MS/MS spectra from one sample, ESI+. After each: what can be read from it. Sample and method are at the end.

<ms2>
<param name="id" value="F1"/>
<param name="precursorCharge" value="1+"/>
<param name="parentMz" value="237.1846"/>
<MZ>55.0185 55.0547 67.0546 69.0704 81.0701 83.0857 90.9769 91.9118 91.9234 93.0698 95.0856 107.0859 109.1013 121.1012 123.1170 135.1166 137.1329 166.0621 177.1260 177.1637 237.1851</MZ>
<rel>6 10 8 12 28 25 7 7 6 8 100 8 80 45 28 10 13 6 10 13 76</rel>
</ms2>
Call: C15H25O2+; most likely C15H24O2 as [M+H]+. No structure assigned. Confidence 0.85. It comes off at 6.5 min.
Peak formulas, by exact mass: 55.0185 C3H3O+; 55.0547 C4H7+; 67.0546 C5H7+; 69.0704 C5H9+; 81.0701 C6H9+; 83.0857 C6H11+; 93.0698 C7H9+; 95.0856 C7H11+; 107.0859 C8H11+; 109.1013 C8H13+; 121.1012 C9H13+; 123.1170 C9H15+; 135.1166 C10H15+; 137.1329 C10H17+; 177.1637 C13H21+ loss of C2H4O2; 237.1851 C15H25O2+ (precursor)

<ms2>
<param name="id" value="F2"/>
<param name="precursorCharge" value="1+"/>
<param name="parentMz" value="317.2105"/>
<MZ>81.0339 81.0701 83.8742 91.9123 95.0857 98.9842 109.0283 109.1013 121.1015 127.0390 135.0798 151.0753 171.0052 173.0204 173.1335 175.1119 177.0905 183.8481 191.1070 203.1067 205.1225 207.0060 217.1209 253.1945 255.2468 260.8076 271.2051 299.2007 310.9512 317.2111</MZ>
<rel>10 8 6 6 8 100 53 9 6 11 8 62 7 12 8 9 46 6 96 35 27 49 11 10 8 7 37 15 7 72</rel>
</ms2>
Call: C20H29O3+; most likely C20H28O3 as [M+H]+. No structure assigned. Confidence 0.71. It comes off at 5.8 min.
Peak formulas, by exact mass: 81.0339 C5H5O+; 81.0701 C6H9+; 95.0857 C7H11+; 109.0283 C6H5O2+; 109.1013 C8H13+; 121.1015 C9H13+; 127.0390 C6H7O3+; 135.0798 C9H11O+; 151.0753 C9H11O2+; 173.1335 C13H17+; 175.1119 C12H15O+; 177.0905 C11H13O2+; 191.1070 C12H15O2+; 203.1067 C13H15O2+; 205.1225 C13H17O2+; 253.1945 C19H25+ loss of CH2O2 + H2O; 271.2051 C19H27O+ loss of CH2O2; 299.2007 C20H27O2+ loss of H2O; 317.2111 C20H29O3+ (precursor)

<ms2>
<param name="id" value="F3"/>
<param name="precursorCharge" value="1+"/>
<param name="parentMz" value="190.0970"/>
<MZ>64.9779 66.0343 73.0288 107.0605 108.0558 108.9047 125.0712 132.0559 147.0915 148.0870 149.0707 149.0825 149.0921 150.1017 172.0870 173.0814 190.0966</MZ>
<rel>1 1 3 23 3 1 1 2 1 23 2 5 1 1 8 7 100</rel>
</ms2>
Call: C10H12N3O+; most likely C10H11N3O as [M+H]+. No structure assigned. Confidence 0.76. It comes off at 11.8 min.
Peak formulas, by exact mass: 66.0343 C4H4N+; 107.0605 C6H7N2+ loss of C4H5NO; 108.0558 C5H6N3+ loss of C5H6O; 132.0559 C7H6N3+ loss of C3H6O; 148.0870 C8H10N3+ loss of C2H2O; 149.0707 C8H9N2O+ loss of C2H3N; 172.0870 C10H10N3+ loss of H2O; 190.0966 C10H12N3O+ (precursor)
Candidates for C10H11N3O [M+H]+, with the chance of each: Cc1cc(C)n2c(=O)cc(C)nc2n1 (in silico), p=0.10; not listed, p=0.90

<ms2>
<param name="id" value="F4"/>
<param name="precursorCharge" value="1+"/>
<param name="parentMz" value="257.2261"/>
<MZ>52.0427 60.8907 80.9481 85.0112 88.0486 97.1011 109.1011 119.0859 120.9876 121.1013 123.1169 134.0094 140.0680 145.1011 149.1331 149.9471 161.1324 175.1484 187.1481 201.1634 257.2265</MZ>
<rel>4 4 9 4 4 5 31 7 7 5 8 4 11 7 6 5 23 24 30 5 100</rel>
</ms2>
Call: Composition C19H29+; not identified further. A better scan would help confirm this. Confidence 0.94. It comes off at 7.5 min.
Peak formulas, by exact mass: 97.1011 C7H13+; 109.1011 C8H13+; 119.0859 C9H11+; 121.1013 C9H13+; 123.1169 C9H15+; 145.1011 C11H13+; 149.1331 C11H17+; 161.1324 C12H17+ loss of C7H12; 175.1484 C13H19+ loss of C6H10; 187.1481 C14H19+ loss of C5H10; 201.1634 C15H21+ loss of C4H8; 257.2265 C19H29+ (precursor)

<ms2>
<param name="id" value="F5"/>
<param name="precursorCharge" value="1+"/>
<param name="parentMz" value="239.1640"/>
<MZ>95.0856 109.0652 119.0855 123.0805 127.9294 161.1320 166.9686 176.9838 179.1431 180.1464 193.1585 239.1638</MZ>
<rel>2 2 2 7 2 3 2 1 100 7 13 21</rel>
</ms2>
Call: [M+H]+ of C14H22O3; a weak lead is 3,4-Dimethyl-5-pentyl-2-furanpropanoic acid, CCCCCc1oc(CCC(=O)O)c(C)c1C or something close to it. Confidence 0.57. It comes off at 6.2 min.
Peak formulas, by exact mass: 123.0805 C8H11O+; 179.1431 C12H19O+ loss of C2H4O2; 193.1585 C13H21O+ loss of CH2O2; 239.1638 C14H23O3+ (precursor)
Candidates for C14H22O3 [M+H]+, with the chance of each: 3,4-Dimethyl-5-pentyl-2-furanpropanoic acid, CCCCCc1oc(CCC(=O)O)c(C)c1C, p=0.44; not listed, p=0.56

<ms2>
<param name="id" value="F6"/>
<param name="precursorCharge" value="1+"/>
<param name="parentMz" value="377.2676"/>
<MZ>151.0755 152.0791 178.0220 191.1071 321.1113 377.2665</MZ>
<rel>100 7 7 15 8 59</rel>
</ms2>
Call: Candidate ion formulas, none certain: C23H37O4+ (score 0.15, explains 63%). It comes off at 6.8 min.

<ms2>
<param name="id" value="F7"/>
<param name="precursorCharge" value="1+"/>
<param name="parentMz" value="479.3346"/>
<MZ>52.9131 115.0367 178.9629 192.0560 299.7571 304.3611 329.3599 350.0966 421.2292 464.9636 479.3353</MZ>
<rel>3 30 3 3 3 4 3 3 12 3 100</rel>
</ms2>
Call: Ion formula probably C26H48NaO6+. A better scan would help confirm this. It comes off at 6.8 min.

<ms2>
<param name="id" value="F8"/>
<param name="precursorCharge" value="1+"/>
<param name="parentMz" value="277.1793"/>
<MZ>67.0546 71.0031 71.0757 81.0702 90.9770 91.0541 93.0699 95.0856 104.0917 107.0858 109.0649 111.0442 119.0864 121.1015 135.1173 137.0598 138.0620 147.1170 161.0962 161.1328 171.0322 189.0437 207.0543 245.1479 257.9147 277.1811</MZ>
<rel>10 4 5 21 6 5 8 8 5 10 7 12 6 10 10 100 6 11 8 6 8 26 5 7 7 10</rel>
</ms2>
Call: Ion formula probably C17H25O3+. A better scan would help confirm this. Confidence 0.87. It comes off at 5.9 min.
Peak formulas, by exact mass: 67.0546 C5H7+; 81.0702 C6H9+; 91.0541 C7H7+; 93.0699 C7H9+; 95.0856 C7H11+; 107.0858 C8H11+; 109.0649 C7H9O+; 111.0442 C6H7O2+; 119.0864 C9H11+; 121.1015 C9H13+; 135.1173 C10H15+; 137.0598 C8H9O2+; 147.1170 C11H15+; 161.0962 C11H13O+; 161.1328 C12H17+; 277.1811 C17H25O3+ (precursor)

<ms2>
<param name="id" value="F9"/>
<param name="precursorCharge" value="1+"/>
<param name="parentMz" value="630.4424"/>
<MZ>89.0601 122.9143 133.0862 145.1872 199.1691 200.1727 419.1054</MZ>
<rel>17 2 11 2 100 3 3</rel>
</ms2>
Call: Likely CCCCCCCCCC(=O)OCCOCCOCCOCCOCCOCCOCCOCCOCCOCCO (C30H60O12, [M+NH4]+). Confidence 0.74. It comes off at 6.0 min.
Peak formulas, by exact mass: 89.0601 C4H9O2+; 133.0862 C6H13O3+; 199.1691 C12H23O2+
Candidates for C30H60O12 [M+NH4]+, with the chance of each: CCCCCCCCCC(=O)OCCOCCOCCOCCOCCOCCOCCOCCOCCOCCO, p=0.74; not listed, p=0.26

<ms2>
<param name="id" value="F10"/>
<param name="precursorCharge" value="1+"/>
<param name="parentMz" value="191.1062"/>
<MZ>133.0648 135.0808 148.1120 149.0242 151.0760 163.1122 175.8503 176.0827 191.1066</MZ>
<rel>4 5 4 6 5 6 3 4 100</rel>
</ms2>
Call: Ion formula probably C12H15O2+. Confidence 0.76. It comes off at 8.5 min.
Peak formulas, by exact mass: 133.0648 C9H9O+ loss of C3H6O; 135.0808 C9H11O+ loss of C3H4O; 151.0760 C9H11O2+ loss of C3H4; 163.1122 C11H15O+ loss of CO; 176.0827 C11H12O2+•; 191.1066 C12H15O2+ (precursor)

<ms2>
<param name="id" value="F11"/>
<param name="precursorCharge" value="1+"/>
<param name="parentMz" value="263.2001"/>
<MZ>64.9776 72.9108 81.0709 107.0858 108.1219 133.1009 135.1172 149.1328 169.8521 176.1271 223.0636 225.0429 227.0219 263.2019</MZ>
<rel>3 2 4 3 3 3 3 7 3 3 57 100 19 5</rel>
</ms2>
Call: Reads as siloxane background ion. Confidence 0.95. It comes off at 6.8 min.

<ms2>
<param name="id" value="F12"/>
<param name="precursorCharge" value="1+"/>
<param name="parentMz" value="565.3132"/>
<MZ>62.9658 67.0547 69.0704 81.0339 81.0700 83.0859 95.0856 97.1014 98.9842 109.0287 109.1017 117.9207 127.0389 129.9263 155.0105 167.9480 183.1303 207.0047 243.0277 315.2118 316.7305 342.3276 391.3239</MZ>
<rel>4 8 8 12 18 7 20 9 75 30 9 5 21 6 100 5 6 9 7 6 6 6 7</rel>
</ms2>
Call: Ion formula probably C27H50O10P+. Likely class: Glycerophospholipids. Confidence 0.74. It comes off at 6.7 min.
Peak formulas, by exact mass: 67.0547 C5H7+; 69.0704 C5H9+; 81.0339 C5H5O+; 81.0700 C6H9+; 83.0859 C6H11+; 95.0856 C7H11+; 97.1014 C7H13+; 98.9842 H4O4P+; 109.0287 C6H5O2+; 109.1017 C8H13+; 127.0389 C6H7O3+; 155.0105 C3H8O5P+; 207.0047 C6H8O6P+

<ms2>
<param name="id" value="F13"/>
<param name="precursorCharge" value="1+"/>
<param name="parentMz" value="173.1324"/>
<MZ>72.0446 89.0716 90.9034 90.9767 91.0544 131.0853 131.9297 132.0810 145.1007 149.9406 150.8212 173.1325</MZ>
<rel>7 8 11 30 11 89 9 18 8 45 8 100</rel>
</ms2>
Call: Composition C13H17+; not identified further. A better scan would help confirm this. It comes off at 8.2 min.

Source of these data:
Sample origin: Rattus norvegicus
Mass spectrometer: Q Exactive
Study design: Fecal metabolomics of rats on a control or prebiotic diet, housed under normal light-dark cycles (NLD) or chronic disruption of rhythms (CDR), with sleep disruption (SD) or home cage (HC) conditions. The study asks how diet and circadian disruption change the gut metabolome.
Preparation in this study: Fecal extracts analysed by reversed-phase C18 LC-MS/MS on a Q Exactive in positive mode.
This injection: treatment: prebiotic diet; setting: normal light-dark cycle; material: feces
Study: ONR Primary - Rat - fecal
